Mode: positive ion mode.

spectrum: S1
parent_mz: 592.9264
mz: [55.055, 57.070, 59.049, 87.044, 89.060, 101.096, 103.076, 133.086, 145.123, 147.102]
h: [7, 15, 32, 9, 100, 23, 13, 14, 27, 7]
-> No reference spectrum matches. No formula scored well. Low-mass fragments fit 147.102 C7H15O3+, 145.123 C8H17O2+, 103.076 C5H11O2+, 101.096 C6H13O+, 89.060 C4H9O2+, 87.044 C4H7O2+, 59.049 C3H7O+, 57.070 C4H9+, 55.055 C4H7+. Often a marker: 89.060 (polyethylene glycol unit); isomers are possible. Retention 19.8 min.

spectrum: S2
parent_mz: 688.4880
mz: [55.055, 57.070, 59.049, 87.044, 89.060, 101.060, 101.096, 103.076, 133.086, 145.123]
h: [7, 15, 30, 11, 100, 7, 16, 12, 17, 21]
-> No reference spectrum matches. Ranked ion formulas (unconfirmed): C37H71NO8P+, score 0.15. Low-mass fragments fit 103.076 C5H11O2+, 101.096 C6H13O+, 101.060 C5H9O2+, 89.060 C4H9O2+, 87.044 C4H7O2+, 59.049 C3H7O+, 57.070 C4H9+, 55.055 C4H7+. Often a marker: 89.060 (polyethylene glycol unit); isomers are possible. Retention 19.8 min.

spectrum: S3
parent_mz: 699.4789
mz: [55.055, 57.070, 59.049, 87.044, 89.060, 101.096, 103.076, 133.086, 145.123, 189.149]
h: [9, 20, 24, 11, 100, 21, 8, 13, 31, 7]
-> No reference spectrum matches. Ranked ion formulas (unconfirmed): C37H67N2O10+, score 0.13. Low-mass fragments fit 101.096 C6H13O+, 89.060 C4H9O2+, 87.044 C4H7O2+, 59.049 C3H7O+, 57.070 C4H9+, 55.055 C4H7+. Often a marker: 89.060 (polyethylene glycol unit); isomers are possible. Retention 19.8 min.

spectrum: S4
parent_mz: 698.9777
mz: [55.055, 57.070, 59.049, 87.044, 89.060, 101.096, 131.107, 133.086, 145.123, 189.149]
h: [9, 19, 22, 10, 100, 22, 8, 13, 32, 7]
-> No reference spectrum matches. No formula scored well. Low-mass fragments fit 101.096 C6H13O+, 89.060 C4H9O2+, 87.044 C4H7O2+, 59.049 C3H7O+, 57.070 C4H9+, 55.055 C4H7+. Often a marker: 89.060 (polyethylene glycol unit); isomers are possible. Retention 19.8 min.

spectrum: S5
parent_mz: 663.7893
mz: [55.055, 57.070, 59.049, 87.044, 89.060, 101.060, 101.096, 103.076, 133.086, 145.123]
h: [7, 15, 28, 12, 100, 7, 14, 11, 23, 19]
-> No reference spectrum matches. No formula scored well. Low-mass fragments fit 103.076 C5H11O2+, 101.096 C6H13O+, 101.060 C5H9O2+, 89.060 C4H9O2+, 87.044 C4H7O2+, 59.049 C3H7O+, 57.070 C4H9+, 55.055 C4H7+. Often a marker: 89.060 (polyethylene glycol unit); isomers are possible. Retention 19.9 min.

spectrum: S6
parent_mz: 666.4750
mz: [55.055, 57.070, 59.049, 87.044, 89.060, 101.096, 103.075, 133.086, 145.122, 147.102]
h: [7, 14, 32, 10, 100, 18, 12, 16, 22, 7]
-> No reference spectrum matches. No formula scored well. Low-mass fragments fit 89.060 C4H9O2+, 87.044 C4H7O2+, 59.049 C3H7O+, 57.070 C4H9+, 55.055 C4H7+. Often a marker: 89.060 (polyethylene glycol unit); isomers are possible. Retention 19.9 min.

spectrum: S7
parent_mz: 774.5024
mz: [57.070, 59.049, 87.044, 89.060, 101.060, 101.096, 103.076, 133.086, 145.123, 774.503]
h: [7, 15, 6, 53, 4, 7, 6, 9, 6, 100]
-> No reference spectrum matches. No formula scored well. Low-mass fragments fit 101.060 C5H9O2+, 89.060 C4H9O2+, 87.044 C4H7O2+, 59.049 C3H7O+, 57.070 C4H9+. Often a marker: 89.060 (polyethylene glycol unit); isomers are possible. Retention 19.9 min.

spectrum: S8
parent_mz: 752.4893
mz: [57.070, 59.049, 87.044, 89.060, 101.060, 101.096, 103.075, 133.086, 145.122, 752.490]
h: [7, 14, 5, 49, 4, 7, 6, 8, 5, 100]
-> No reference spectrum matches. No formula scored well. Low-mass fragments fit 89.060 C4H9O2+, 87.044 C4H7O2+, 59.049 C3H7O+, 57.070 C4H9+. Often a marker: 89.060 (polyethylene glycol unit); isomers are possible. Retention 19.9 min.

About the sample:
Instrument: Q Exactive HF
This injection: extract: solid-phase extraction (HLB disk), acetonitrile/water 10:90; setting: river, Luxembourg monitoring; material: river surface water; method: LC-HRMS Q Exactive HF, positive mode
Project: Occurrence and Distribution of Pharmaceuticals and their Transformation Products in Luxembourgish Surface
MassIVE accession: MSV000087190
